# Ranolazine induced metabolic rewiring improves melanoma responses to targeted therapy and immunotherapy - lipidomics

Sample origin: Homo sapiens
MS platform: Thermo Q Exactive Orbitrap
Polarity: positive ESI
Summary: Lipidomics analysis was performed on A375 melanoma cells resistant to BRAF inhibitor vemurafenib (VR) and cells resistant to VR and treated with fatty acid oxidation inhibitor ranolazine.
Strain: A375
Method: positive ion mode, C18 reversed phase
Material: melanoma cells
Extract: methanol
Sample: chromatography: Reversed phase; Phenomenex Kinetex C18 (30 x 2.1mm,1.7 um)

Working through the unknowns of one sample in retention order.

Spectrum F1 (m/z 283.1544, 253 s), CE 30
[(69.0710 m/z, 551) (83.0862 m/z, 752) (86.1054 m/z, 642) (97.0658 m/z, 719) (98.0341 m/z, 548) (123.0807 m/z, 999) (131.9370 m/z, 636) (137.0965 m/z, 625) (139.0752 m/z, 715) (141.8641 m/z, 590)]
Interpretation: Losses from the precursor: C6H10O4 to 137.0965. Tentative composition C15H23O5+. This scan alone may not settle the call. The spectrum may be mixed.

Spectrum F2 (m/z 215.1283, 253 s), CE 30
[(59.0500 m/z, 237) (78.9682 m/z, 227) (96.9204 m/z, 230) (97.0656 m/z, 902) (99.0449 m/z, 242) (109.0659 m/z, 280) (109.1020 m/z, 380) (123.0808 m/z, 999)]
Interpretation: Fragment formulas: 123.0808 C8H11O+, 109.1020 C8H13+, 109.0659 C7H9O+, 99.0449 C5H7O2+, 97.0656 C6H9O+, 59.0500 C3H7O+. Likely formula C11H18O4 ([M+H]+, ion C11H19O4+).

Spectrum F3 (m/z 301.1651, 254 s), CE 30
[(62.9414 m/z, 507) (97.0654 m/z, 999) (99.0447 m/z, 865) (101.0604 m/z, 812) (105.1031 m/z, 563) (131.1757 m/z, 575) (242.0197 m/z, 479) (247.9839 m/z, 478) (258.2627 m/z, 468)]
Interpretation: Tentative composition C15H25O6+. Another ion of the same compound would help confirm this. Much of the strong signal is not assigned to this ion.

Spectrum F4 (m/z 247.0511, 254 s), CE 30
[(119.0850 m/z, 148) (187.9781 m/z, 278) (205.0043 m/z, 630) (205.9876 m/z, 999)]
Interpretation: Likely inorganic or metal-containing ion. The spectrum may be mixed.

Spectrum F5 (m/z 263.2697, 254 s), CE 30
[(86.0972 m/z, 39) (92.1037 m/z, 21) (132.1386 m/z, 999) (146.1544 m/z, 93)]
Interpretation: Possibly a dimer of the ion at 132.1386. By mass alone: 146.1544 C8H20NO+, 132.1386 C7H18NO+.

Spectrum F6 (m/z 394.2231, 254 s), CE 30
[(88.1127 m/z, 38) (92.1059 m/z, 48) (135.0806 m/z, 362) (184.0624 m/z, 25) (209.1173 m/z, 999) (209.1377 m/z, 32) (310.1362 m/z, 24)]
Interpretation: Ion formula C21H32NO6+; adduct and structure open. This scan alone may not settle the call.

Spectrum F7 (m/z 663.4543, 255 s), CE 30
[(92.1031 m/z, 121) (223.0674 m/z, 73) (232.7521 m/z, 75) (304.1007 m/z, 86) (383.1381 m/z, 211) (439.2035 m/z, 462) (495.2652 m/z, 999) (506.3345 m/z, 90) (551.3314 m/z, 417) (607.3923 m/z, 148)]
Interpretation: Ion formula C42H64O4P+; adduct and structure open. This scan alone may not settle the call.

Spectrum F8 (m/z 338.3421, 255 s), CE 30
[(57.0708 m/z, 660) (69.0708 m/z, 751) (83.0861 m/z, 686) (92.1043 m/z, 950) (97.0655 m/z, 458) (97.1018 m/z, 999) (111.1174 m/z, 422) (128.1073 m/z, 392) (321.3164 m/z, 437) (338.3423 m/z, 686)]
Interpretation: Losses from the precursor: NH3 to 321.3164. Assigned ions: 97.1018 C7H13+, 69.0708 C5H9+. A weak lead: FA 22:1 amide, C22H43NO, [M+H]+.

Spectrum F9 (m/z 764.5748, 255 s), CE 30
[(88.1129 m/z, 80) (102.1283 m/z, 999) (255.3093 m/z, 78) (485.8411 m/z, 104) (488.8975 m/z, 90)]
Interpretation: By mass alone: 102.1283 C6H16N+, 88.1129 C5H14N+.

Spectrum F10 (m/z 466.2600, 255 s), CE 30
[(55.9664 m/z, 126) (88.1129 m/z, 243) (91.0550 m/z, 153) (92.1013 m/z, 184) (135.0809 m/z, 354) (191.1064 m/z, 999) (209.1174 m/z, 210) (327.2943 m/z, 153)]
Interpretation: Tentative composition C28H36NO5+. This scan alone may not settle the call.

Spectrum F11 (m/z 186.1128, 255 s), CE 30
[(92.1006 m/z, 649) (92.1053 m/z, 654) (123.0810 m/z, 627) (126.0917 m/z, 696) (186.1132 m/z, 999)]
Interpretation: Losses from the precursor: C2H4O2 to 126.0917. Tentative composition C9H16NO3+. This scan alone may not settle the call.

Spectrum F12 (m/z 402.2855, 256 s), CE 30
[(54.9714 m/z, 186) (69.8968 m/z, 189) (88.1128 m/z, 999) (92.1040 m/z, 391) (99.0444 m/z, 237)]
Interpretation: Fragments: 99.0444 C5H7O2+, 88.1128 C5H14N+. Tentative composition C21H40NO6+. The spectrum may be mixed.

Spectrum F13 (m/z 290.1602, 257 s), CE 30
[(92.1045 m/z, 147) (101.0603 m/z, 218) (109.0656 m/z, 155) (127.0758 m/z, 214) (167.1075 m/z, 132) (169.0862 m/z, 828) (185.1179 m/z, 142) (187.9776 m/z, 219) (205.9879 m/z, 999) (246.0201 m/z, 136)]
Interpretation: Tentative composition C13H24NO6+. This spectrum alone may not be enough to confirm it.

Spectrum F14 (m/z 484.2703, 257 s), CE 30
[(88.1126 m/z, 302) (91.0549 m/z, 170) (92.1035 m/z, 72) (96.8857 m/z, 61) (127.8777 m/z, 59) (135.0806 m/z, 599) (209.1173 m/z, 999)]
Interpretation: Tentative composition C28H38NO6+. Another ion of the same compound would help confirm this.

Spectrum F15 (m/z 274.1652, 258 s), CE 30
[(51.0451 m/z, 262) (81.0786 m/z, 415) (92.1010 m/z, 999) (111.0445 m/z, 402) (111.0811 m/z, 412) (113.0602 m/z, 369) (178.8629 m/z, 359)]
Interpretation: Tentative composition C13H24NO5+. This scan alone may not settle the call. The spectrum may be mixed.

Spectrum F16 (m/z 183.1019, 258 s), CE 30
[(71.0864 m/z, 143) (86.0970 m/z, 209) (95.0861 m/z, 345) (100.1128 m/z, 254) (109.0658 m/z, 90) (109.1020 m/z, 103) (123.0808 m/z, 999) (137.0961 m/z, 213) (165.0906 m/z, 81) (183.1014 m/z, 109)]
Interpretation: Losses from the precursor: C2H4O2 to 123.0808. By mass alone: 109.1020 C8H13+, 95.0861 C7H11+, 71.0864 C5H11+. The spectrum may be mixed.

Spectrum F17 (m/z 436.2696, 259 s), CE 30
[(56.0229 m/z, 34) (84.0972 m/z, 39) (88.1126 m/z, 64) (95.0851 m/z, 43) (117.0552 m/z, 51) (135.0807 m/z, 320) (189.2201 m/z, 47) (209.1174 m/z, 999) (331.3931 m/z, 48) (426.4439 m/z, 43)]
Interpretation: Fragment formulas: 209.1174 C12H17O3+, 135.0807 C9H11O+, 117.0552 C5H9O3+, 95.0851 C7H11+. [M+NH4]+ of C24H34O6, probably CC(C)OCC(O)COc1ccc(C(C)(C)c2ccc(OCC(O)CO)cc2)cc1. Likely class: Benzene and substituted derivatives.
Structure candidates for C24H34O6 [M+NH4]+, most likely first: CC(C)OCC(O)COc1ccc(C(C)(C)c2ccc(OCC(O)CO)cc2)cc1 (0.77); not listed (0.23)

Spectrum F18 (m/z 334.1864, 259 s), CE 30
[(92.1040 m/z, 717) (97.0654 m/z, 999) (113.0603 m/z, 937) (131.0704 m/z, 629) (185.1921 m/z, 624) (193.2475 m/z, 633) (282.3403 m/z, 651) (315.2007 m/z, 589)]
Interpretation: Ion formula C15H28NO7+; adduct and structure open. This scan alone may not settle the call. Much of the strong signal is not assigned to this ion.

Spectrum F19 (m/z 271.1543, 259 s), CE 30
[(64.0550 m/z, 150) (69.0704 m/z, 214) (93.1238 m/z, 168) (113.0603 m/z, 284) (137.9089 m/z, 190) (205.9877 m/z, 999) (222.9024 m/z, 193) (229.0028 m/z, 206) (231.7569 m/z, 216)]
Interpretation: Tentative composition C14H23O5+. Another ion of the same compound would help confirm this. Much of the strong signal is not assigned to this ion. The spectrum may be mixed.

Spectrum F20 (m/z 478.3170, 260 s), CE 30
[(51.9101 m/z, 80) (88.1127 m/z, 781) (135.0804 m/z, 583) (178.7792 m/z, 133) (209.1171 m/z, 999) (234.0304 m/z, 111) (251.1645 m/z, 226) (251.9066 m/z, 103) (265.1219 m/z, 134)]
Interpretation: Tentative composition C27H44NO6+. This spectrum alone may not be enough to confirm it. The spectrum may be mixed.

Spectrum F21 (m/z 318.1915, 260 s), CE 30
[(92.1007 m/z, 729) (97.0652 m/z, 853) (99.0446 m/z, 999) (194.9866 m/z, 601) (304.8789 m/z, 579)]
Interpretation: Tentative composition C15H28NO6+. This scan alone may not settle the call. Much of the strong signal is not assigned to this ion.

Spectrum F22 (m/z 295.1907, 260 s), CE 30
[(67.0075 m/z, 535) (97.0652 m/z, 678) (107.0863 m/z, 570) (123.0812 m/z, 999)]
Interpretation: Peaks explained: 123.0812 C8H11O+, 97.0652 C6H9O+. Tentative composition C17H27O4+. The spectrum may be mixed.
Structure candidates for C17H26O4 [M+H]+, most likely first: CC(=O)OC1CC2OC2(C)CC2OC2C(C)(C)CC=C1C (0.28); CC1CC2(C)OC2CC1C(=O)OCC1CCC2(C)OC2C1 (0.04); not listed (0.68)

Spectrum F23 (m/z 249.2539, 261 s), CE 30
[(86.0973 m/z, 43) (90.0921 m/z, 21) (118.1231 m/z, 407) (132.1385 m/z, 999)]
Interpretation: By mass alone: 132.1385 C7H18NO+, 118.1231 C6H16NO+.

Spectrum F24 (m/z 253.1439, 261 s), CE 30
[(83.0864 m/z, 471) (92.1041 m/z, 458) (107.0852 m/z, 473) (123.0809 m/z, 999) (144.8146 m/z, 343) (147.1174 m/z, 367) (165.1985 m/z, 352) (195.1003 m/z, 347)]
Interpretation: Tentative composition C14H21O4+. This scan alone may not settle the call. The spectrum may be mixed.

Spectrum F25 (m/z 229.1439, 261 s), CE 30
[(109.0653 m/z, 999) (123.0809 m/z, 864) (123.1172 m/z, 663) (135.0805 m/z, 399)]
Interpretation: Peaks explained: 123.0809 C8H11O+, 109.0653 C7H9O+. Likely formula C12H20O4 ([M+H]+, ion C12H21O4+). The spectrum may be mixed.

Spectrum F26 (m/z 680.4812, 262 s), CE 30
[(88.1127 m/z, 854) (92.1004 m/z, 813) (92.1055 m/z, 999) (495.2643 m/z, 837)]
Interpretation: Ion formula C42H67NO4P+; adduct and structure open. Another ion of the same compound would help confirm this. Much of the strong signal is not assigned to this ion.

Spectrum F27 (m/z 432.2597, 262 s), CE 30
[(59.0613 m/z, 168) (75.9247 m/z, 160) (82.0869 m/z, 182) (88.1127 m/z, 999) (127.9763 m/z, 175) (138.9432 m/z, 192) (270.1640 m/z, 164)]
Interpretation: By mass alone: 88.1127 C5H14N+, 59.0613 C2H7N2+. The spectrum may be mixed.

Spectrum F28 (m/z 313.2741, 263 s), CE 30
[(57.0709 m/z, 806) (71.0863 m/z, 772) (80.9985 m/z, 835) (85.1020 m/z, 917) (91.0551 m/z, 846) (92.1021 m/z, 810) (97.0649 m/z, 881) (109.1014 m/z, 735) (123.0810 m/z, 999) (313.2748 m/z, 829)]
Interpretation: Peaks explained: 123.0810 C8H11O+, 97.0649 C6H9O+, 91.0551 C7H7+, 85.1020 C6H13+. Likely formula C19H36O3 ([M+H]+, ion C19H37O3+). The spectrum may be mixed.

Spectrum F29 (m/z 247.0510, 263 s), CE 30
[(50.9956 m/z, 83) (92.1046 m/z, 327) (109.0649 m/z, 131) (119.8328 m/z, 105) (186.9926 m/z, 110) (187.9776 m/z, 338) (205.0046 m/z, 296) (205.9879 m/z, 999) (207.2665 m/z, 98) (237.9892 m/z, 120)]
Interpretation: Likely inorganic or metal-containing ion. The spectrum may be mixed.

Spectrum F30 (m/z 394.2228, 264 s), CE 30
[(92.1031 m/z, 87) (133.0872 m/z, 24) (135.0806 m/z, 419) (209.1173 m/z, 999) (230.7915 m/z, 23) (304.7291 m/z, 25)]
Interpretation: Ion formula C21H32NO6+; adduct and structure open. This scan alone may not settle the call.
